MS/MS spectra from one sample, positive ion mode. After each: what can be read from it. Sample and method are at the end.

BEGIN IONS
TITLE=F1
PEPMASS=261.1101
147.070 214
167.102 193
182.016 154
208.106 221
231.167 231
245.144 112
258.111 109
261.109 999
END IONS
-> Ion formula probably C15H17O4+. This scan alone may not settle the call. Retention time: 4.8 min.

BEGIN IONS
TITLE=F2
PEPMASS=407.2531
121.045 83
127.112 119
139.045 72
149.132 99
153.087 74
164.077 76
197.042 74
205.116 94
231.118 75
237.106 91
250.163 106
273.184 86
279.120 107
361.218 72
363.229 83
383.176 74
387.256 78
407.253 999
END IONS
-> Fragments with one fitting formula: 149.132 C11H17+, 127.112 C8H15O+. Formula: undetermined. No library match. Retention time: 4.7 min.

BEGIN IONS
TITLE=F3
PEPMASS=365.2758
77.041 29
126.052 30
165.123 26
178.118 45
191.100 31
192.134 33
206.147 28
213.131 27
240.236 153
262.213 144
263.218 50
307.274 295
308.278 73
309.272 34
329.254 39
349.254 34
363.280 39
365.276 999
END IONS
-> [M+Na]+ of C19H38N2O3; a weak lead is Lauramidopropyl betaine, CCCCCCCCCCCC(=O)NCCC[N+](C)(C)CC(=O)[O-] or something close to it. Class: Carboxylic acids and derivatives. Confidence 0.61. Retention time: 4.6 min.
Chance of each structure for C19H38N2O3 [M+Na]+: Lauramidopropyl betaine, CCCCCCCCCCCC(=O)NCCC[N+](C)(C)CC(=O)[O-], p=0.61; none of these, p=0.39
Peak formulas, by exact mass: m/z 365.276 precursor; m/z 307.274 C19H35N2O+ (H3NaO2 lost); m/z 262.213 C15H29NNaO+; m/z 192.134 C10H19NNaO+; m/z 165.123 C6H17N2O3+; m/z 126.052 C4H9NNaO2+

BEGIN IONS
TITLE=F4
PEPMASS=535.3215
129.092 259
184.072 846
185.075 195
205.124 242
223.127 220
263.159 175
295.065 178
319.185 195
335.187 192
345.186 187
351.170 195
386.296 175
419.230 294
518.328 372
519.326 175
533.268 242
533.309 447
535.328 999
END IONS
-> Formula: undetermined. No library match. Retention time: 4.7 min.

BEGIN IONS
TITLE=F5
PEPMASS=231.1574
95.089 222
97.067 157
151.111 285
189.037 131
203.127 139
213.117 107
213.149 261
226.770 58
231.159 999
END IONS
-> Ion formula probably C12H23O4+. Confidence 0.51. Retention time: 4.7 min.
Chance of each structure for C12H22O4 [M+H]+: 2-hydroxyethyl 3-formyl-2,5-dimethylheptanoate, CCC(C)CC(C=O)C(C)C(=O)OCCO, p=0.10; none of these, p=0.90
Peak formulas, by exact mass: m/z 231.159 precursor; m/z 213.149 C12H21O3+ (H2O lost); m/z 203.127 C10H19O4+ (C2H4 lost); m/z 151.111 C10H15O+ (C2H8O3 lost)

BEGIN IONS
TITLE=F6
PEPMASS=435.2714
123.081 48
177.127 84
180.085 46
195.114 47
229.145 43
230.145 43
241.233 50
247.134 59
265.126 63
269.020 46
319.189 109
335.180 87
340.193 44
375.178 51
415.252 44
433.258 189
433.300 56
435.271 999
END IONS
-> Ion formula probably C25H39O6+. This scan alone may not settle the call. Retention time: 4.6 min.

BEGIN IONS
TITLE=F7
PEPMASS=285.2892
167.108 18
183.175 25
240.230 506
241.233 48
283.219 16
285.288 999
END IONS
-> Likely formula C17H36N2O ([M+H]+, ion C17H37N2O+). This scan alone may not settle the call. Confidence 0.90. Retention time: 4.8 min.
Chance of each structure for C17H36N2O [M+H]+: N-[3-(Dimethylamino)propyl]dodecanamide, CCCCCCCCCCCC(=O)NCCCN(C)C, p=0.09; N-[2-(dimethylamino)ethyl]tridecanamide, CCCCCCCCCCCCC(=O)NCCN(C)C, p=0.04; N-[3-(ethylamino)propyl]dodecanamide, CCCCCCCCCCCC(=O)NCCCNCC, p=0.03; none of these, p=0.84
Peak formulas, by exact mass: m/z 285.288 precursor; m/z 240.230 C15H30NO+ (C2H7N lost); m/z 183.175 C12H23O+

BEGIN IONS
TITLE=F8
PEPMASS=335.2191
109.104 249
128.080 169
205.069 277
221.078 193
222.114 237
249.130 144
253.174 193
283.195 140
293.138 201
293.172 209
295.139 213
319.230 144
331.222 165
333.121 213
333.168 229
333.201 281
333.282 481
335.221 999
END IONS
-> Ion formula probably C20H31O4+. This scan alone may not settle the call. Much of the strong signal is not assigned to this ion. Retention time: 4.8 min.

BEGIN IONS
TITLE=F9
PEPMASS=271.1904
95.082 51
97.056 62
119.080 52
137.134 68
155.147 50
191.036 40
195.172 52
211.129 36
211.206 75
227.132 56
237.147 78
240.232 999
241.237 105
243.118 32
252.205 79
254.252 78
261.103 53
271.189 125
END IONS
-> Ion formula probably C15H27O4+. This scan alone may not settle the call. Much of the strong signal is not assigned to this ion. Retention time: 4.7 min.

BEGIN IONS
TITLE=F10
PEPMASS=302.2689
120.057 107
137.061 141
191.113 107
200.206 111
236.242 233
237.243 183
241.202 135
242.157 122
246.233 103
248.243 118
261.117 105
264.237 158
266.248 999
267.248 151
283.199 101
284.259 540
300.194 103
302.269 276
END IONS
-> Ion formula probably C17H36NO3+. This scan alone may not settle the call. Confidence 0.84. Retention time: 4.6 min.
Peak formulas, by exact mass: m/z 302.269 precursor; m/z 284.259 C17H34NO2+ (H2O lost); m/z 266.248 C17H32NO+ (2 H2O lost)

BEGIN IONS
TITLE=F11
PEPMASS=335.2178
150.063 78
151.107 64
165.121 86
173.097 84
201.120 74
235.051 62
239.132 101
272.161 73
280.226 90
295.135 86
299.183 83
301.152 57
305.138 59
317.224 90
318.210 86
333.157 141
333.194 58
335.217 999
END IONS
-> Ion formula probably C18H32NaO4+. This scan alone may not settle the call. Retention time: 4.8 min.

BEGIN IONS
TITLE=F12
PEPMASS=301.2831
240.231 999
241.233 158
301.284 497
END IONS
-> Likely lauramidopropyl dimethylamine oxide, CCCCCCCCCCCC(=O)NCCC[N+](C)(C)[O-] or a close isomer (C17H36N2O2, [M+H]+). Class: Fatty Acyls. Confidence 0.76. Retention time: 4.7 min.
Chance of each structure for C17H36N2O2 [M+H]+: lauramidopropyl dimethylamine oxide, CCCCCCCCCCCC(=O)NCCC[N+](C)(C)[O-], p=0.76; none of these, p=0.24
Peak formulas, by exact mass: m/z 301.284 precursor; m/z 240.231 C15H30NO+ (C2H7NO lost)

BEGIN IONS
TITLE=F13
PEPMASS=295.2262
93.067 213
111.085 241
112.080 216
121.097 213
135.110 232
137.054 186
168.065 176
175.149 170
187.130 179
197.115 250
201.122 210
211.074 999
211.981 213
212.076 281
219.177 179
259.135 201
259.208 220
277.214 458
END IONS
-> Ion formula C18H31O3+; adduct and structure open. Much of the strong signal is not assigned to this ion. Retention time: 4.6 min.

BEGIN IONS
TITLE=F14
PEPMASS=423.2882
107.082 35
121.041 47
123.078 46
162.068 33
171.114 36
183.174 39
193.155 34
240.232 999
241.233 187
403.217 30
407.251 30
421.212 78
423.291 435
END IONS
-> Likely CCCCCCCCCCCC(=O)NCCC[N+](C)(C)CC(O)CS(=O)(=O)[O-] or a close isomer (C20H42N2O5S, [M+H]+). Class: Fatty Acyls. Confidence 0.75. Retention time: 4.6 min.
Chance of each structure for C20H42N2O5S [M+H]+: CCCCCCCCCCCC(=O)NCCC[N+](C)(C)CC(O)CS(=O)(=O)[O-], p=0.75; none of these, p=0.25
Peak formulas, by exact mass: m/z 423.291 precursor; m/z 240.232 C15H30NO+; m/z 121.041 C3H9N2OS+

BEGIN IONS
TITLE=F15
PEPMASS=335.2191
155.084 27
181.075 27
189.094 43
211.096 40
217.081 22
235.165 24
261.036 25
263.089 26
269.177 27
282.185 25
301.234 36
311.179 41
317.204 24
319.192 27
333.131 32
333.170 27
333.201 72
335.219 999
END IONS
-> Ion formula probably C18H32NaO4+. This scan alone may not settle the call. Retention time: 4.7 min.

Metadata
Sample origin: Homo sapiens
MS platform: maXis
Study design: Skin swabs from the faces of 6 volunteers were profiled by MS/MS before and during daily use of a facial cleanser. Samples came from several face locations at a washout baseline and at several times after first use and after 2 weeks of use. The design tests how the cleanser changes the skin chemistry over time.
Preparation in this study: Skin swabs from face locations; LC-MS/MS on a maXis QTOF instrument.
Treatment: Colgate facial cleanser
Material: facial skin swab
Time: day 1, 24 hours after first use
Study: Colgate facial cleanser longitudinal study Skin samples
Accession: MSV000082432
